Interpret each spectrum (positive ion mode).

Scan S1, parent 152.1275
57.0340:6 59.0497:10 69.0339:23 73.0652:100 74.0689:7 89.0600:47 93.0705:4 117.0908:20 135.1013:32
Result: [M+NH4]+ of C6H14O3, probably 2-(2-Ethoxyethoxy)ethanol, CCOCCOCCO. Class: Organooxygen compounds. Confidence 0.78. Retention time: 11.5 min.
Peak formulas, by exact mass: 135.1013 = C6H15O3+ (loss of NH3); 117.0908 = C6H13O2+ (loss of H2O + NH3); 89.0600 = C4H9O2+ (loss of C2H9NO); 73.0652 = C4H9O+ (piece *CCOCC); 69.0339 = C4H5O+ (loss of C2H13NO2); 59.0497 = C3H7O+ (loss of C3H11NO2); 57.0340 = C3H5O+ (loss of C3H13NO2)
Chance of each structure for C6H14O3 [M+NH4]+: 2-(2-Ethoxyethoxy)ethanol, CCOCCOCCO: 78%; something else: 22%

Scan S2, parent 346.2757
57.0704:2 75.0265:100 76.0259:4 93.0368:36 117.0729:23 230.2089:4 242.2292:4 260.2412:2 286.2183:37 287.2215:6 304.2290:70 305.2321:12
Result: Mass differences fit C3H6 to 304.2290. Tentative formulas, best first: C19H40NO2S+, score 0.21. Retention time: 11.8 min.

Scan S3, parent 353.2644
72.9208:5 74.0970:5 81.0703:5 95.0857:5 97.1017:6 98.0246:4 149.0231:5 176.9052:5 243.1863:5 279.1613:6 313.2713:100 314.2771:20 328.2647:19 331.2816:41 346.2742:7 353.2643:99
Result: Fragments with one fitting formula: 97.1017 C7H13+, 81.0703 C6H9+, 74.0970 C4H12N+. Retention time: 11.4 min.

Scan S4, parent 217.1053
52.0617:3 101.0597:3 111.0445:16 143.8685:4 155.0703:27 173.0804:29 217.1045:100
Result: Fragments with one fitting formula: 155.0703 C8H11O3+, 101.0597 C5H9O2+. Tentative formulas, best first: C10H17O5+, score 0.36. Retention time: 11.6 min.

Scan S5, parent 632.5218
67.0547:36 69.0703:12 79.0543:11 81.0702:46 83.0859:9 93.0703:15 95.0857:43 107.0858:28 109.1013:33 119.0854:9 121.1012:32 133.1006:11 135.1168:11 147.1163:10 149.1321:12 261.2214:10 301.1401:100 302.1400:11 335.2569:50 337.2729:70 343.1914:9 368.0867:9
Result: Ion formula C39H70NO5+; adduct and structure open. Confidence 1.00. Retention time: 11.4 min.
Peak formulas, by exact mass: 343.1914 = C21H27O4+; 337.2729 = C21H37O3+; 335.2569 = C21H35O3+; 261.2214 = C18H29O+; 149.1321 = C11H17+; 147.1163 = C11H15+; 135.1168 = C10H15+; 133.1006 = C10H13+; 121.1012 = C9H13+; 119.0854 = C9H11+; 109.1013 = C8H13+; 107.0858 = C8H11+; 95.0857 = C7H11+; 93.0703 = C7H9+; 83.0859 = C6H11+; 81.0702 = C6H9+; 79.0543 = C6H7+; 69.0703 = C5H9+; 67.0547 = C5H7+

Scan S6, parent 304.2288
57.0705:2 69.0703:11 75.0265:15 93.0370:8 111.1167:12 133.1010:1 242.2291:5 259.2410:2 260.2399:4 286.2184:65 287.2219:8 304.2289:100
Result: Mass differences fit H2O to 286.2184. Fragments with one fitting formula: 111.1167 C8H15+, 69.0703 C5H9+. Tentative formulas, best first: C16H34NO2S+, score 0.45. Retention time: 11.3 min.

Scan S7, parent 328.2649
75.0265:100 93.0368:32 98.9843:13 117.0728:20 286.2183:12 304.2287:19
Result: Mass differences fit C3H6 to 286.2183. Tentative formulas, best first: C19H38NOS+, score 0.30. Retention time: 11.5 min.

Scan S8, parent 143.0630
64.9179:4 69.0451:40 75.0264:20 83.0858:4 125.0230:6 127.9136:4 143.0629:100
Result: Likely formula C6H10N2S ([M+H]+, ion C6H11N2S+). A better scan would help confirm this. Confidence 0.89. Retention time: 11.8 min.
Peak formulas, by exact mass: 143.0629 = C6H11N2S+ precursor; 83.0858 = C6H11+ (loss of N2S); 75.0264 = C3H7S+ (loss of C3H4N2); 69.0451 = C3H5N2+ (loss of C3H6S)
Chance of each structure for C6H10N2S [M+H]+: 3-imidazol-1-ylpropane-1-thiol, SCCCn1ccnc1: 20%; 1-imidazol-1-ylpropane-2-thiol, CC(S)Cn1ccnc1: 3%; something else: 77%

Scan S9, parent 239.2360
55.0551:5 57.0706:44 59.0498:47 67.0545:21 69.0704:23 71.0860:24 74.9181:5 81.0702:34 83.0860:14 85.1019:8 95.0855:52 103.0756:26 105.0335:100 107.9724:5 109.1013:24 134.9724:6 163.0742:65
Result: Ion formula C16H31O+; adduct and structure open. Confidence 1.00. Retention time: 11.4 min.
Peak formulas, by exact mass: 109.1013 = C8H13+; 95.0855 = C7H11+; 85.1019 = C6H13+; 83.0860 = C6H11+; 81.0702 = C6H9+; 71.0860 = C5H11+; 69.0704 = C5H9+; 67.0545 = C5H7+; 59.0498 = C3H7O+; 57.0706 = C4H9+; 55.0551 = C4H7+

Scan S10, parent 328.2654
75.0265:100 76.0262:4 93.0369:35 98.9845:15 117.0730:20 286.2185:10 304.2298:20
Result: Mass differences fit C3H6 to 286.2185. Tentative formulas, best first: C19H38NOS+, score 0.46. Retention time: 11.7 min.

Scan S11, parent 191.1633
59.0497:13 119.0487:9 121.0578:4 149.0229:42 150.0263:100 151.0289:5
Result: Best ion formula, uncertain: C10H23O3+. Some main peaks are unassigned, so the spectrum may be mixed. Retention time: 11.9 min.

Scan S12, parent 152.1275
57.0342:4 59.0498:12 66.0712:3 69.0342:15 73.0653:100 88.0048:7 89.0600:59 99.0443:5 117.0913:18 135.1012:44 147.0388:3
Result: [M+NH4]+ of C6H14O3, probably 2-(2-Ethoxyethoxy)ethanol, CCOCCOCCO. Confidence 0.78. Retention time: 11.9 min.
Peak formulas, by exact mass: 135.1012 = C6H15O3+ (loss of NH3); 117.0913 = C6H13O2+ (loss of H2O + NH3); 89.0600 = C4H9O2+ (loss of C2H9NO); 73.0653 = C4H9O+ (piece *CCOCC); 69.0342 = C4H5O+ (loss of C2H13NO2); 59.0498 = C3H7O+ (loss of C3H11NO2); 57.0342 = C3H5O+ (loss of C3H13NO2)
Chance of each structure for C6H14O3 [M+NH4]+: 2-(2-Ethoxyethoxy)ethanol, CCOCCOCCO: 78%; something else: 22%

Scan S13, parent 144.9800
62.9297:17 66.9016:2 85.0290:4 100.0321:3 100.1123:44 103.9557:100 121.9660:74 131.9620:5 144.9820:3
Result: Likely inorganic or metal-containing ion. Confidence 0.80. Retention time: 11.8 min.

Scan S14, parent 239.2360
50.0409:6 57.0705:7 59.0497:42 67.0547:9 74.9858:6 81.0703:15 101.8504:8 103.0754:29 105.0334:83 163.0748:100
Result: Ion formula C16H31O+; adduct and structure open. Retention time: 11.6 min.

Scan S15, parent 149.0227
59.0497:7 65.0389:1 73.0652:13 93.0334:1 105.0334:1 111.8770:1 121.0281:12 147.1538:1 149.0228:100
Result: Ion formula C8H5O3+; adduct and structure open. A better scan would help confirm this. Retention time: 11.3 min.

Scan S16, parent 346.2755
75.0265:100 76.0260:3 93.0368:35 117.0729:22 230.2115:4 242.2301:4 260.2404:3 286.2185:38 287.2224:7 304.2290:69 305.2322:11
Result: Mass differences fit C3H6 to 304.2290. Tentative formulas, best first: C19H40NO2S+, score 0.12. Retention time: 11.5 min.

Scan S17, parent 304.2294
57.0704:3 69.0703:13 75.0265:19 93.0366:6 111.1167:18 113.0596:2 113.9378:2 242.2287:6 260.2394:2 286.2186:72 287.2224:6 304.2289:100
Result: Tentative formulas, best first: C16H34NO2S+, score 0.57. If right, neutral C16H33NO2S, [M+H]+. If C16H34NO2S+: assigned ions: 286.2186 C16H32NOS+, 111.1167 C8H15+, 93.0366 C3H9OS+, 75.0265 C3H7S+, 69.0703 C5H9+, 57.0704 C4H9+. Retention time: 11.6 min.

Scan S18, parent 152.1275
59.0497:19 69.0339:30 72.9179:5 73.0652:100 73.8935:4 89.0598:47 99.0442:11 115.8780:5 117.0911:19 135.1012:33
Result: [M+NH4]+ of C6H14O3, probably 2-(2-Ethoxyethoxy)ethanol, CCOCCOCCO. Confidence 0.77. Retention time: 11.3 min.
Peak formulas, by exact mass: 135.1012 = C6H15O3+ (loss of NH3); 117.0911 = C6H13O2+ (loss of H2O + NH3); 89.0598 = C4H9O2+ (loss of C2H9NO); 73.0652 = C4H9O+ (piece *CCOCC); 69.0339 = C4H5O+ (loss of C2H13NO2); 59.0497 = C3H7O+ (loss of C3H11NO2)
Chance of each structure for C6H14O3 [M+NH4]+: 2-(2-Ethoxyethoxy)ethanol, CCOCCOCCO: 77%; something else: 23%

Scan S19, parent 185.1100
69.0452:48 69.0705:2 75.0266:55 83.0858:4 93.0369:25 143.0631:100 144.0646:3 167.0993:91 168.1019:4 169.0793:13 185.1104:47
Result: Mass differences fit H2O to 167.0993, C3H6 to 143.0631. Fragments with one fitting formula: 69.0452 C3H5N2+. Retention time: 11.6 min.

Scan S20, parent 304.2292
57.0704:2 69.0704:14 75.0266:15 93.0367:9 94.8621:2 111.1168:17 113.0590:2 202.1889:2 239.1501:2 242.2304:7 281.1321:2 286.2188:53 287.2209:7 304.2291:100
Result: Mass differences fit H2O to 286.2188. Tentative formulas, best first: C16H34NO2S+, score 0.52. If right, neutral C16H33NO2S, [M+H]+. If C16H34NO2S+: fragments: 286.2188 C16H32NOS+, 113.0590 C6H9O2+, 111.1168 C8H15+, 93.0367 C3H9OS+, 75.0266 C3H7S+, 69.0704 C5H9+. Retention time: 11.8 min.

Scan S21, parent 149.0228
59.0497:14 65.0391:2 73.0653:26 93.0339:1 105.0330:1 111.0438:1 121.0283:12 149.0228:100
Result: Ion formula C8H5O3+; adduct and structure open. Retention time: 11.7 min.

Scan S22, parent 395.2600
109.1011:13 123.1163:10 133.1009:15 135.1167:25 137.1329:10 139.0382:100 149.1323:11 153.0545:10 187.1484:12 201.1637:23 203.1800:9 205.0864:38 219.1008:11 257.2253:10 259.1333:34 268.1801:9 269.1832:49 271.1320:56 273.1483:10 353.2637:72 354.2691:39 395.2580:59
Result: Fragments with one fitting formula: 149.1323 C11H17+, 137.1329 C10H17+, 135.1167 C10H15+, 133.1009 C10H13+, 123.1163 C9H15+, 109.1011 C8H13+. Retention time: 11.3 min.

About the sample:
Listed for the study as a whole: Bacteria, Fungi
MS platform: Q Exactive Plus
Material: building material coupon swab
Setting: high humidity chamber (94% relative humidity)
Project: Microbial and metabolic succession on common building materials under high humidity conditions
